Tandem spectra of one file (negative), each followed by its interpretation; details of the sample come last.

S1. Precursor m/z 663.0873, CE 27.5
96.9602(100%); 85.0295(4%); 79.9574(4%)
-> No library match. Ranked ion formulas (unconfirmed): C25H27O19S- 0.14.

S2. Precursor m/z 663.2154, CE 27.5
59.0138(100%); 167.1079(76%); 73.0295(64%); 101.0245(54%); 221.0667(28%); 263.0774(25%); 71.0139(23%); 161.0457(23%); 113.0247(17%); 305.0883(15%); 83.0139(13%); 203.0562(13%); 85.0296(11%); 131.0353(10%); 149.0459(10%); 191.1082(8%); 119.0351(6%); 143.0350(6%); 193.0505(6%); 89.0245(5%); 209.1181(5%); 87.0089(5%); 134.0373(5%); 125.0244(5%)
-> Peaks explained: 167.1079 C10H15O2-, 59.0138 C2H3O2-. Best ion formula, uncertain: C28H39O18-.

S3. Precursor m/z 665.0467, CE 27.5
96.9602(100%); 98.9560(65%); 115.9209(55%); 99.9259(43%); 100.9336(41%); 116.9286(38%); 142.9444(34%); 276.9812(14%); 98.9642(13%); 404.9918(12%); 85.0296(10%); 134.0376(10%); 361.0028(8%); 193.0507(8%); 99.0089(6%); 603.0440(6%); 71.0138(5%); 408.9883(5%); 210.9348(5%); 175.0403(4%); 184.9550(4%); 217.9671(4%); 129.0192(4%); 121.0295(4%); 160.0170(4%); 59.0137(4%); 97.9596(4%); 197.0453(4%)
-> Reads as inorganic or metal-containing ion.

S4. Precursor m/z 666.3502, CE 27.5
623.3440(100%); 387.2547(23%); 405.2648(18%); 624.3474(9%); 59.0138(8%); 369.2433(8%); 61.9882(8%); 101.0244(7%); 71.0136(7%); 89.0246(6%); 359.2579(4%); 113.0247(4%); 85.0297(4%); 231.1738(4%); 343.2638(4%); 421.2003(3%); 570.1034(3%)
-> Best ion formula, uncertain: C34H52NO12-.

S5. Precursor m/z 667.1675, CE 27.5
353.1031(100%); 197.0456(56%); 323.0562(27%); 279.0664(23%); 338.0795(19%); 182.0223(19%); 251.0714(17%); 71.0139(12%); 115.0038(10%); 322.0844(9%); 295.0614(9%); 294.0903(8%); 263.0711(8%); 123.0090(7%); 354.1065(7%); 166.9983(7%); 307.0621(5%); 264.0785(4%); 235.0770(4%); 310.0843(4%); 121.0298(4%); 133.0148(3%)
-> Best ion formula, uncertain: C33H31O15-.

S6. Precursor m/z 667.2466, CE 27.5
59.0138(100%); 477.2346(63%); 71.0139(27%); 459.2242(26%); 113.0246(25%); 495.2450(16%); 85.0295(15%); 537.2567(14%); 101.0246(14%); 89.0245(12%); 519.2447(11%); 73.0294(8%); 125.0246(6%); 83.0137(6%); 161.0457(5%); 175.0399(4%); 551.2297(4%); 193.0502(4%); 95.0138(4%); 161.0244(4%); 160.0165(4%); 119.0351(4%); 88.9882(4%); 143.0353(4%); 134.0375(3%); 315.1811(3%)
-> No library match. Ranked ion formulas (unconfirmed): C28H43O18- 0.82; C29H39N4O14- 0.09. Small ions: 113.0246 C5H5O3-, 101.0246 C4H5O3-, 85.0295 C4H5O2-, 71.0139 C3H3O2-, 59.0138 C2H3O2-.

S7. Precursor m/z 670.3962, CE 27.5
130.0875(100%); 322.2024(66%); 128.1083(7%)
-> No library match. Ranked ion formulas (unconfirmed): C38H56NO9- 0.88. Top candidate: [M-H]- of C38H57NO9. Small ions: 130.0875 C6H12NO2-, 128.1083 C7H14NO-.

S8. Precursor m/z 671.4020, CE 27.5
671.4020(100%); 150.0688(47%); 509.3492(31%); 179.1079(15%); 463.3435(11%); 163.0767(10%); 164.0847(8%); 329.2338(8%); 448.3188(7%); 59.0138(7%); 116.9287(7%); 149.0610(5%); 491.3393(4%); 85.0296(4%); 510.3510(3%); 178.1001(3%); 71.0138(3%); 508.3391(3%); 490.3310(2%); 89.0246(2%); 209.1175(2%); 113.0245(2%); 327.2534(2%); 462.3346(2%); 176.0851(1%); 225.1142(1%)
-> Ion C35H59O12-, likely [M-H]- of C35H60O12; structure open. Likely class: Prenol lipids.

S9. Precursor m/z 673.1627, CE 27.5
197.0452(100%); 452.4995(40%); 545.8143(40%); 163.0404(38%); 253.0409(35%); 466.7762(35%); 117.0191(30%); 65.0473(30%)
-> Best ion formula, uncertain: C28H33O19-. Much of the strong signal is not assigned to this ion.

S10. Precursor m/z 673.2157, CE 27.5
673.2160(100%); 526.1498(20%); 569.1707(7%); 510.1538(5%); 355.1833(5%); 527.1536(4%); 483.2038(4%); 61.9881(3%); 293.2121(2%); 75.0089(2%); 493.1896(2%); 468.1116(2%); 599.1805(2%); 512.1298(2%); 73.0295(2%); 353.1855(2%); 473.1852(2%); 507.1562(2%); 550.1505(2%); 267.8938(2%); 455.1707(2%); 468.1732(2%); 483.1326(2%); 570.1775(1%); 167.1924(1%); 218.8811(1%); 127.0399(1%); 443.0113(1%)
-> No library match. No confident formula. Small ions: 127.0399 C6H7O3-, 75.0089 C2H3O3-, 73.0295 C3H5O2-.

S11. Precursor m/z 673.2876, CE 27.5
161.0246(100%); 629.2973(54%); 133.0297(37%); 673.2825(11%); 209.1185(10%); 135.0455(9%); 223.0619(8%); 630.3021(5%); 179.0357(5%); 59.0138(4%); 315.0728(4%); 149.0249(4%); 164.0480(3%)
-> Main product ions: 629.2973 C34H45O11-, 223.0619 C11H11O5-, 209.1185 C12H17O3-, 161.0246 C9H5O3-, 135.0455 C8H7O2-, 133.0297 C8H5O2-. Best ion formula, uncertain: C35H45O13-.

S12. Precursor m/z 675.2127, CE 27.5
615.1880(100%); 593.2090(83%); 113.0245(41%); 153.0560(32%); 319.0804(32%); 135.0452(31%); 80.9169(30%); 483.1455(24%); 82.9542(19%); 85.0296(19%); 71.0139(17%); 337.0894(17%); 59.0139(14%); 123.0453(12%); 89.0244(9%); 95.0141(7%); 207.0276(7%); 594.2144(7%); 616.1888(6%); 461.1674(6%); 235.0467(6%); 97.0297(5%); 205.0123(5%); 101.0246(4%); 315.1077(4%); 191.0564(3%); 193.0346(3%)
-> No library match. No confident formula. Small ions: 153.0560 C8H9O3-, 113.0245 C5H5O3-, 85.0296 C4H5O2-, 71.0139 C3H3O2-, 59.0139 C2H3O2-.

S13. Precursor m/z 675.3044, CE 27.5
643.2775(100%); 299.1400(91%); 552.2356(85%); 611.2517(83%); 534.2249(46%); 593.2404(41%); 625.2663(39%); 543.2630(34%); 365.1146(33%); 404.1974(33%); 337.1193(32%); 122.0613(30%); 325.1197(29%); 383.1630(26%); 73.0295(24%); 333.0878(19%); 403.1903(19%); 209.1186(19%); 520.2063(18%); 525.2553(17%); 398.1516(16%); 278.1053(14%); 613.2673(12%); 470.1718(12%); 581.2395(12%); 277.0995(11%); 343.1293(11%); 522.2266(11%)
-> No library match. No confident formula. Neutral losses: CH4O to 643.2775, C5H8O4 to 543.2630. Small ions: 122.0613 C7H8NO-, 73.0295 C3H5O2-.

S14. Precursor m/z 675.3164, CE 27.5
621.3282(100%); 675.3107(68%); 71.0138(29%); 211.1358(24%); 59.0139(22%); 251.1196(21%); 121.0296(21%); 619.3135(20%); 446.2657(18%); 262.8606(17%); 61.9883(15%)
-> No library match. No confident formula. Small ions: 71.0138 C3H3O2-, 59.0139 C2H3O2-.

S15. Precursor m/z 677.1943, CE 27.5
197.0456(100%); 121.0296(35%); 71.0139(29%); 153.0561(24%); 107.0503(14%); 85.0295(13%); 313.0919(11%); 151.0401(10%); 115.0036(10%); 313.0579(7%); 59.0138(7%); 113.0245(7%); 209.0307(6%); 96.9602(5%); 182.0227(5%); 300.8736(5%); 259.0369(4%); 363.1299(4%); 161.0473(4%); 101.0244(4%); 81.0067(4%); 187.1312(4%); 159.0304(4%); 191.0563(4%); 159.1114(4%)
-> Best ion formula, uncertain: C28H37O19-.

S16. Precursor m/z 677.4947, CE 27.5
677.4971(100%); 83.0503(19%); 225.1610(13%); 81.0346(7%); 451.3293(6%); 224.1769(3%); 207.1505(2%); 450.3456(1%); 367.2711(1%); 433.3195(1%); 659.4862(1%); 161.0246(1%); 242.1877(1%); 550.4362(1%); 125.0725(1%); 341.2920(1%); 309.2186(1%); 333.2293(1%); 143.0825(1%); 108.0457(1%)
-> Best ion formula, uncertain: C36H65N6O6-.

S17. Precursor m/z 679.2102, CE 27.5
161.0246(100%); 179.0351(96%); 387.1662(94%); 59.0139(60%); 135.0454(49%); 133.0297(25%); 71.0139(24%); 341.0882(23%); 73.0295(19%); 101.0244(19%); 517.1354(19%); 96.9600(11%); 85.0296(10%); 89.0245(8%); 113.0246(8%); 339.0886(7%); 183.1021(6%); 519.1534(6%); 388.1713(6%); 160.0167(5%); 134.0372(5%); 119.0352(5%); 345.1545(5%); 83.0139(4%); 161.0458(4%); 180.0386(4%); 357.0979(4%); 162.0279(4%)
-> Best ion formula, uncertain: C28H39O19-.

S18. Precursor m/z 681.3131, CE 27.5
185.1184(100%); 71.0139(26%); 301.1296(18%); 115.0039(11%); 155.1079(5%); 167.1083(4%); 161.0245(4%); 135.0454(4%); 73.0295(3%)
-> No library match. Ranked ion formulas (unconfirmed): C34H49O14- 0.89. Top candidate: [M-H]- of C34H50O14. Small ions: 155.1079 C9H15O2-, 115.0039 C4H3O4-, 71.0139 C3H3O2-.

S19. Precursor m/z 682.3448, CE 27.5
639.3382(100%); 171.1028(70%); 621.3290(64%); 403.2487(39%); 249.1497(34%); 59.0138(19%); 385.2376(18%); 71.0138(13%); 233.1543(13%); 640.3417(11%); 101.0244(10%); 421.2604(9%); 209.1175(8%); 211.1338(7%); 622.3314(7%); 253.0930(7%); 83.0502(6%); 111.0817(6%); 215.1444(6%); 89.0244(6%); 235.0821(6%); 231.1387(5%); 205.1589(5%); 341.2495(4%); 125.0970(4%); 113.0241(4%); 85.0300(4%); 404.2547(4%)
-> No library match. No confident formula. Neutral losses: HNCO to 639.3382. Small ions: 171.1028 C9H15O3-, 101.0244 C4H5O3-, 83.0502 C5H7O-, 71.0138 C3H3O2-, 59.0138 C2H3O2-.

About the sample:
Study organism: Leonurus japonicus
Acquired on: Q Exactive
Data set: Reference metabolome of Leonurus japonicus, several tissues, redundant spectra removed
